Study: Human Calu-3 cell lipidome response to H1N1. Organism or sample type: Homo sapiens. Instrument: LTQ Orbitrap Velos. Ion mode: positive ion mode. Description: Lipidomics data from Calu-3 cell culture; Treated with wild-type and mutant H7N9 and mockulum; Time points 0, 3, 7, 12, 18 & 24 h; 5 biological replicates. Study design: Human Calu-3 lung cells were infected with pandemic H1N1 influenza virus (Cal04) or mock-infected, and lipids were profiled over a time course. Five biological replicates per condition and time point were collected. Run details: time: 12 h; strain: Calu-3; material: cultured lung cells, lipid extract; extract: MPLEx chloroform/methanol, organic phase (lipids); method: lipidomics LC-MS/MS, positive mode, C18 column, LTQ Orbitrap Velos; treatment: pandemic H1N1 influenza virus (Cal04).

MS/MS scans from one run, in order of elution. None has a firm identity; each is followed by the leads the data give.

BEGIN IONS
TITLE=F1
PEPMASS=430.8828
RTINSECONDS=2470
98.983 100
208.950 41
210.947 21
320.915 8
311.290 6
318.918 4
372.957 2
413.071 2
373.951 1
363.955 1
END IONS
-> Likely inorganic or metal-containing ion.

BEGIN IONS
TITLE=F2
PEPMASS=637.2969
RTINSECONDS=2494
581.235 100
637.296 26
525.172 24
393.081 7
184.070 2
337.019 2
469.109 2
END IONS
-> Neutral losses: C4H8 to 581.235. Formula candidates: C34H46NaO10+ (100% of fragment height); C31H45N2O12+ (94% of fragment height). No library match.

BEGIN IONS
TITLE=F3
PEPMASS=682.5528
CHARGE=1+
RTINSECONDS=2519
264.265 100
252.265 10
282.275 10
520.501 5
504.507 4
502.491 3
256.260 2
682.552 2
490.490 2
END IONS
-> Likely inorganic or metal-containing ion. A better scan would help confirm this.

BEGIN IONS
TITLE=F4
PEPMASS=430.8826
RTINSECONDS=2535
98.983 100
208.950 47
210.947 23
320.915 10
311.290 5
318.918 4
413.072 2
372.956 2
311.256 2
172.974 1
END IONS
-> Likely inorganic or metal-containing ion.

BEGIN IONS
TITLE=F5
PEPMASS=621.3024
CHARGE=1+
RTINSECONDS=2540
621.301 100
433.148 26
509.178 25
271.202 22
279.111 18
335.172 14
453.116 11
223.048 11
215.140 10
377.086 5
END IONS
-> Formula candidates: C31H45N2O11+ (90% of fragment height). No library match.

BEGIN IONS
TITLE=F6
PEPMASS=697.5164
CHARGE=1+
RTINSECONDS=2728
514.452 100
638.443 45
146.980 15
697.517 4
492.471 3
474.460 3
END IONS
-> Neutral losses: C3H9N to 638.443. Formula candidates: C42H69N2O6+ (93% of fragment height). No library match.

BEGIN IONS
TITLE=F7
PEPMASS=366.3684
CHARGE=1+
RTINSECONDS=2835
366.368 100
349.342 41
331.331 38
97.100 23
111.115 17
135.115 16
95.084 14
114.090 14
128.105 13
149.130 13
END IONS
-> Neutral losses: NH3 to 349.342, H2O + NH3 to 331.331. No confident formula. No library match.

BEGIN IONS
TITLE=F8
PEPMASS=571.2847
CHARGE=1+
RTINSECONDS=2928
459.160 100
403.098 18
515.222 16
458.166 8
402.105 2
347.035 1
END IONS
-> Neutral losses: C4H8 to 515.222. Formula candidates: C27H43N2O11+ (100% of fragment height). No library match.

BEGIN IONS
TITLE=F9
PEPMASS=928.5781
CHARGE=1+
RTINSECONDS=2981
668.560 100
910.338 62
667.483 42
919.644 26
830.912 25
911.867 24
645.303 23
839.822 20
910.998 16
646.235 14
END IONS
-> Best ion formula, uncertain: C52H82NO13+. A better scan would help confirm this.

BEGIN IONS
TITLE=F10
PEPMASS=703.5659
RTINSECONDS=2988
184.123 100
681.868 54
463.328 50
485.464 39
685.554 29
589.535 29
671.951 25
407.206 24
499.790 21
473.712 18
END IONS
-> Neutral losses: H2O to 685.554. Best ion formula, uncertain: C39H78N2O6P+. The selected precursor is its M+2 isotope peak.

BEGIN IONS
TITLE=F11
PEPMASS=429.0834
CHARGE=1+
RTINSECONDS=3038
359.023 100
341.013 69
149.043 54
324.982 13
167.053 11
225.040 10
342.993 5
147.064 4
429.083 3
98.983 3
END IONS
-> Reads as magnesium adduct ion (MgC18H19N3O6S+).

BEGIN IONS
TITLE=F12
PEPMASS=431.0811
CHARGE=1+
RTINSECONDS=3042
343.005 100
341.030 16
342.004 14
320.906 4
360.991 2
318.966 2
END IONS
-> Likely inorganic or metal-containing ion. A better scan would help confirm this.

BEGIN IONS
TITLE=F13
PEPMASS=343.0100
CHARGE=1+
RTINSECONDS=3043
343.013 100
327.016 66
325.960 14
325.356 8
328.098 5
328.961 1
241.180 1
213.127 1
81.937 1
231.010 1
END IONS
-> Likely inorganic or metal-containing ion. A better scan would help confirm this.

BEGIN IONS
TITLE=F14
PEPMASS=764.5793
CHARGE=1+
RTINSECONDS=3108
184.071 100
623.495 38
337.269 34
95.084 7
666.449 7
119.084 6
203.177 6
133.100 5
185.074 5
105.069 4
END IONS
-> Best ion formula, uncertain: C41H83NO9P+. A better scan would help confirm this.

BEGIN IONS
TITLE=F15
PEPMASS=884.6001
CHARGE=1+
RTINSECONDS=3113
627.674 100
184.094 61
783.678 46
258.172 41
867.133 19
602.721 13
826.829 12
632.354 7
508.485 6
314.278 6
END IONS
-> Best ion formula, uncertain: C48H87NO11P+. A better scan would help confirm this.

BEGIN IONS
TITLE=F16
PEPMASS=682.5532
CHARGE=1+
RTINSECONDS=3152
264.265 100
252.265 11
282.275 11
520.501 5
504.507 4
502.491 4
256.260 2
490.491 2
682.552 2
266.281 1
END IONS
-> Likely inorganic or metal-containing ion. A better scan would help confirm this.

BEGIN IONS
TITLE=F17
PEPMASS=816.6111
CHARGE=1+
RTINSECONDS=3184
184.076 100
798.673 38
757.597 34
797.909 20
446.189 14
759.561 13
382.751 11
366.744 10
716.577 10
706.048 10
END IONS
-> Best ion formula, uncertain: C45H87NO9P+. Class: Glycerophospholipids.

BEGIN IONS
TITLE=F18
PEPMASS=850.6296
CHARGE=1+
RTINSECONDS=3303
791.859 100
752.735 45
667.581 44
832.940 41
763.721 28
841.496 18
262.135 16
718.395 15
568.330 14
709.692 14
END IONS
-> Best ion formula, uncertain: C49H89NO8P+. A better scan would help confirm this. Some main peaks are unassigned, so the spectrum may be mixed.

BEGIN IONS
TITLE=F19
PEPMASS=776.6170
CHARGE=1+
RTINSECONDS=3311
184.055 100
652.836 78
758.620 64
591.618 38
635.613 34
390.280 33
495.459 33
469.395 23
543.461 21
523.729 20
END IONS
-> The ion is C43H87NO8P+. A better scan would help confirm this.

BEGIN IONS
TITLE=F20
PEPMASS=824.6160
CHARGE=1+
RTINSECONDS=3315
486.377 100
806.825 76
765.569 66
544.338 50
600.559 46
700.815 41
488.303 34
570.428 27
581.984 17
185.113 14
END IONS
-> Fragments: 570.428 C32H61NO5P+, 544.338 C28H51NO7P+. Best ion formula, uncertain: C47H87NO8P+.

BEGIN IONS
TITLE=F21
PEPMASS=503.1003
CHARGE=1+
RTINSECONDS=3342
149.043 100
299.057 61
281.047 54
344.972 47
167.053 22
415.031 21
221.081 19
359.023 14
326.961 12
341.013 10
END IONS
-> Likely siloxane background ion.

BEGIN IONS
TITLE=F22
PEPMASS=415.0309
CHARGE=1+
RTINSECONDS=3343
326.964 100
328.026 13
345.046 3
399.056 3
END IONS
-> Likely inorganic or metal-containing ion. A better scan would help confirm this.

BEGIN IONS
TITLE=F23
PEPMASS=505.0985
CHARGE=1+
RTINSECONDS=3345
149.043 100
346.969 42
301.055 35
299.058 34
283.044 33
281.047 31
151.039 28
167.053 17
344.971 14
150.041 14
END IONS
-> Likely siloxane background ion.

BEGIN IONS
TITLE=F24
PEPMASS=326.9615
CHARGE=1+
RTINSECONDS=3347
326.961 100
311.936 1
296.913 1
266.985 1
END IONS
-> Likely inorganic or metal-containing ion. A better scan would help confirm this.

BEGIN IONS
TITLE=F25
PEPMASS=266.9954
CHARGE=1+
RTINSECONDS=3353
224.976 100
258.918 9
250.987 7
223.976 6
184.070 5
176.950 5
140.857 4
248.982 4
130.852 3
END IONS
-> Likely inorganic or metal-containing ion.

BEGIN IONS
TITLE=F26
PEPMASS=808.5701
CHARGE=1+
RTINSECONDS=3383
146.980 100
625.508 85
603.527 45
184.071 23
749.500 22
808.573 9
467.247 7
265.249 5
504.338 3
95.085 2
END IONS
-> Best ion formula, uncertain: C42H83NO11P+. This spectrum alone may not be enough to confirm it.
Possible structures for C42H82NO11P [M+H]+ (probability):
- CCCCCCCCCCCCCCCC(=O)OCC(COP(=O)([O-])OCC[N+](C)(C)C)OC(=O)CCCCCCCC1OOC(CCCCCCCC)O1: 0.18
- other: 0.82

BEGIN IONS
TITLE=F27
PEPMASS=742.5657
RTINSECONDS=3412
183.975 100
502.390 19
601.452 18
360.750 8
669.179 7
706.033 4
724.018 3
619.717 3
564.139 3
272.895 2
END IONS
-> Best ion formula, uncertain: C42H79NO7P+. The selected precursor is its M+2 isotope peak.

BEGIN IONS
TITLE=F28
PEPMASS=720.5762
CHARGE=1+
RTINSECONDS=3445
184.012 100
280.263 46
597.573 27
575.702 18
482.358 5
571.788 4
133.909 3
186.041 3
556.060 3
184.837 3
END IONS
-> Best ion formula, uncertain: C43H78NO7+. A better scan would help confirm this.

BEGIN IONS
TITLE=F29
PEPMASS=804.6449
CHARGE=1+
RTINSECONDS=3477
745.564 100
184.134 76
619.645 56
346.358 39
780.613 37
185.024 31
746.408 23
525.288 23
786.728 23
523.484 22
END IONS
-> Best ion formula, uncertain: C45H91NO8P+. A better scan would help confirm this.

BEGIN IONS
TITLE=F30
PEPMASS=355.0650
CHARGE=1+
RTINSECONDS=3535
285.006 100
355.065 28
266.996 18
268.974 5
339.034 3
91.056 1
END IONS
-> Likely siloxane background ion.
